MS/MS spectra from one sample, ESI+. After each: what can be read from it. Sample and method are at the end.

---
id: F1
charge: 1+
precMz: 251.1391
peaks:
  251.1392: 100  # precursor
  233.0923: 53
  233.1285: 36  # C13H17N2O2+
  140.0707: 21  # C7H10NO2+
  215.0822: 18
  234.1125: 11  # C13H16NO3+
  122.0600: 7  # C7H8NO+
  215.1184: 5  # C13H15N2O+
  206.1175: 3  # C12H16NO2+
  205.0975: 3  # C11H13N2O2+
  138.0550: 3  # C7H8NO2+
  207.1133: 2  # C11H15N2O2+
  139.0866: 2  # C7H11N2O+
  205.1349: 2
  206.0818: 2
  178.1229: 2
  105.0700: 2
  163.0755: 2
  191.0840: 2
  147.0805: 2
  159.0807: 2
  219.1131: 2
  95.0491: 2
  191.1063: 1
  161.0959: 1
  205.1211: 1
  135.0803: 1
  187.0868: 1
  93.0699: 1
  192.1019: 1
  188.1072: 1
  165.1021: 1
  117.0699: 1
  216.1022: 1
  145.1012: 1
  121.0647: 1
Interpretation: C13H19N2O3+; most likely C13H18N2O3 as [M+H]+. No structure assigned. (p = 0.77). tR 167 s.

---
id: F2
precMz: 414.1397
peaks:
  379.0978: 100
  333.0967: 77  # C17H17O7+
  397.1092: 77
  361.1291: 66
  379.1480: 60
  361.0912: 57  # C18H17O8+
  351.1083: 52  # C17H19O8+
  315.0860: 43  # C17H15O6+
  315.1228: 37
  287.0913: 37  # C16H15O5+
  111.0440: 35  # C6H7O2+
  97.0287: 35  # C5H5O2+
  333.1328: 30
  101.0600: 30  # C5H9O2+
  147.0651: 29  # C6H11O4+
  287.1275: 28  # C17H19O4+
  414.1403: 27  # precursor
  343.1182: 26
  305.1019: 25  # C16H17O6+
  297.1105: 24
  271.0969: 24  # C16H15O4+
  99.0442: 24  # C5H7O2+
  259.0964: 24  # C15H15O4+
  243.1024: 24  # C15H15O3+
  273.1125: 23  # C16H17O4+
  378.1223: 23
  225.0911: 23  # C15H13O2+
  175.0759: 23  # C11H11O2+
  350.1271: 23
  269.1169: 23  # C17H17O3+
  227.1066: 23  # C15H15O2+
  173.0809: 22  # C8H13O4+
  396.1678: 22
  141.0546: 22  # C7H9O3+
  343.0808: 21  # C18H15O7+
  255.1018: 20  # C16H15O3+
Interpretation: C18H24NO10+; most likely C18H20O10 as [M+NH4]+. No structure assigned. (p = 0.88). tR 167 s.

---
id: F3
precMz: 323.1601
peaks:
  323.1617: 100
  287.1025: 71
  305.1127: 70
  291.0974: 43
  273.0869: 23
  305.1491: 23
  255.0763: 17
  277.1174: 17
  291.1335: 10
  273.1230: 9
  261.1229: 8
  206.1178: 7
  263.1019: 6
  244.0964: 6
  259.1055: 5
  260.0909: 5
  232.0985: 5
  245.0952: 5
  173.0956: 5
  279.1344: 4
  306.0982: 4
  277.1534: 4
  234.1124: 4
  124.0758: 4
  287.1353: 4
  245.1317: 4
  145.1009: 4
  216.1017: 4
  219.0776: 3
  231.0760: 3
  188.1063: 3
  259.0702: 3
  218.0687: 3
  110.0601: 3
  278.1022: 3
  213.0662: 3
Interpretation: Best ion formula, uncertain: C16H23N2O5+. This spectrum alone may not be enough to confirm it. tR 167 s.

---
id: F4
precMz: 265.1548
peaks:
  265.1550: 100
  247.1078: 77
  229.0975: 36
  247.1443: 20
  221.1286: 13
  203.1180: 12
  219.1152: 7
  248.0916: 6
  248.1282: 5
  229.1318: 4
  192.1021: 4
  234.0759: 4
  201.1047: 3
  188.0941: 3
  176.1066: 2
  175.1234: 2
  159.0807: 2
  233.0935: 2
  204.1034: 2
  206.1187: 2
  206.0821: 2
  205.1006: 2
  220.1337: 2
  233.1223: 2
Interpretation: Composition C14H21N2O3+; not identified further. This scan alone may not settle the call. tR 168 s.

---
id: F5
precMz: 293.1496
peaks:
  293.1502: 100  # precursor
  275.1404: 20
  247.1441: 8  # C14H19N2O2+
  206.1179: 7  # C12H16NO2+
  275.1030: 6
  265.1547: 4  # C14H21N2O3+
  123.0793: 4
  167.0819: 4  # C8H11N2O2+
  231.1491: 4  # C14H19N2O+
  261.1236: 3  # C14H17N2O3+
  122.0710: 3
  231.1150: 3
  124.0757: 2  # C7H10NO+
  122.0604: 2  # C7H8NO+
  276.1231: 2  # C15H18NO4+
  249.1602: 2  # C14H21N2O2+
  245.1291: 2  # C14H17N2O2+
  230.1175: 2  # C14H16NO2+
  257.1280: 2  # C15H17N2O2+
  247.1061: 2
  110.0600: 2  # C6H8NO+
  248.1285: 1  # C14H18NO3+
  95.0492: 1  # C6H7O+
  159.0806: 1  # C11H11O+
  109.0649: 1  # C7H9O+
  249.1230: 1  # C13H17N2O3+
  137.0598: 1  # C8H9O2+
  261.0879: 1
  201.0908: 1  # C13H13O2+
  276.0869: 1
  139.0867: 1  # C7H11N2O+
  81.0700: 1  # C6H9+
  79.0545: 1  # C6H7+
  173.0957: 1  # C12H13O+
  176.1070: 1  # C11H14NO+
  161.0961: 1  # C11H13O+
Interpretation: Composition C15H21N2O4+; not identified further. (p = 0.99). tR 171 s.

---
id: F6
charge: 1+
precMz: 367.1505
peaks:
  367.1505: 100  # precursor
  349.1390: 46  # C17H21N2O6+
  321.1431: 21  # C16H21N2O5+
  349.0992: 19
  331.1263: 18
  335.1239: 17  # C16H19N2O6+
  303.1296: 17
  350.1240: 15  # C17H20NO7+
  303.0922: 12
  307.1277: 11  # C15H19N2O5+
  285.1133: 10
  332.1147: 9
  317.1130: 8  # C16H17N2O5+
  289.1156: 8  # C12H19NO7+•
  173.0961: 8  # C12H13O+
  305.1487: 8  # C16H21N2O4+
  201.0916: 7  # C13H13O2+
  243.1021: 7  # C15H15O3+
  331.0867: 7
  199.0754: 7  # C13H11O2+
  215.1068: 7  # C14H15O2+
  321.1011: 7
  95.0492: 7  # C6H7O+
  187.0755: 6  # C12H11O2+
  213.0909: 6  # C14H13O2+
  275.0954: 6
  164.0704: 6  # C9H10NO2+
  124.0758: 6  # C7H10NO+
  83.0494: 6  # C5H7O+
  105.0701: 6  # C8H9+
  185.0962: 6  # C13H13O+
  304.1188: 6  # C16H18NO5+
  171.0802: 6  # C12H11O+
  145.1011: 6
  239.1069: 6  # C16H15O2+
  285.0769: 6  # C16H13O5+
Interpretation: Best ion formula, uncertain: C17H23N2O7+. This scan alone may not settle the call. (p = 0.77). tR 173 s.

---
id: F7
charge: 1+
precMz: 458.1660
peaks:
  111.0441: 100  # C6H7O2+
  103.0390: 98  # C4H7O3+
  135.0651: 93  # C5H11O4+
  143.0704: 62  # C7H11O3+
  235.1176: 33  # C10H19O6+
  217.1072: 30  # C10H17O5+
  405.1203: 29
  423.1349: 27
  377.1256: 27
  125.0596: 24  # C7H9O2+
  177.0761: 23  # C7H13O5+
  85.0285: 22  # C4H5O2+
  359.1132: 22  # C19H19O7+
  117.0549: 20  # C5H9O3+
  127.0390: 20  # C6H7O3+
  387.1076: 19  # C20H19O8+
  153.0555: 18  # C8H9O3+
  377.0811: 18
  199.0966: 17  # C10H15O4+
  185.0811: 16  # C9H13O4+
  141.0548: 16  # C7H9O3+
  97.0286: 16  # C5H5O2+
  313.1070: 15  # C18H17O5+
  99.0440: 14  # C5H7O2+
  423.0857: 14
  171.0649: 13  # C8H11O4+
  113.0594: 13  # C6H9O2+
  285.1122: 13  # C17H17O4+
  447.3463: 13
  83.0493: 13  # C5H7O+
  129.0545: 13  # C6H9O3+
  395.1363: 12
  441.1419: 12
  139.0387: 12  # C7H7O3+
  227.1750: 11
  341.1023: 11  # C19H17O6+
Interpretation: Best ion formula, uncertain: C20H28NO11+. (p = 0.78). tR 173 s.

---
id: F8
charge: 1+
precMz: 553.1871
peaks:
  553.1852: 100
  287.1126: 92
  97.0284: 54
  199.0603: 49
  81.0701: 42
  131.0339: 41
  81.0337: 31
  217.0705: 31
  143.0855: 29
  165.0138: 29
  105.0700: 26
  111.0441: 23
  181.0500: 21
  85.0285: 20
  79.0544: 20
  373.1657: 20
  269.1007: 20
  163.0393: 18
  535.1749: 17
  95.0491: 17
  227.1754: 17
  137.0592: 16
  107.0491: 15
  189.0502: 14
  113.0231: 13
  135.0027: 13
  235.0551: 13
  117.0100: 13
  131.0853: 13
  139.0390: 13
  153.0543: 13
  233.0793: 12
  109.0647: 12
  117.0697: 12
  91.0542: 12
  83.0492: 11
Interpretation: Neutral losses: H2O to 535.1749. Candidate ion formulas, none certain: C21H33N2O15+, score 0.76. Under C21H33N2O15+: peaks explained: 535.1749 C21H31N2O14+, 287.1126 C13H19O7+, 227.1754 C12H23N2O2+, 217.0705 C9H13O6+, 199.0603 C9H11O5+, 189.0502 C6H9N2O5+, 181.0500 C9H9O4+, 165.0138 C3H5N2O6+, 163.0393 C9H7O3+, 153.0543 C8H9O3+, 143.0855 C11H11+, 139.0390 C7H7O3+, 137.0592 C8H9O2+, 135.0027 C2H3N2O5+, 131.0853 C10H11+, 131.0339 C5H7O4+, 117.0697 C9H9+, 113.0231 C5H5O3+, 111.0441 C6H7O2+, 109.0647 C7H9O+, 107.0491 C7H7O+, 105.0700 C8H9+, 97.0284 C5H5O2+, 95.0491 C6H7O+, 91.0542 C7H7+, 85.0285 C4H5O2+, 83.0492 C5H7O+, 81.0701 C6H9+, 81.0337 C5H5O+, 79.0544 C6H7+. tR 176 s.

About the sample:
Source given for the study: environmental samples
Mass spectrometer: Q Exactive
Material: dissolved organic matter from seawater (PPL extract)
Extract: solid phase extraction (PPL), methanol
Method: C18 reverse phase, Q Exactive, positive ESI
Study: Lab ETNP 2017 and 2018
Tags: DOM, marine metabolomes
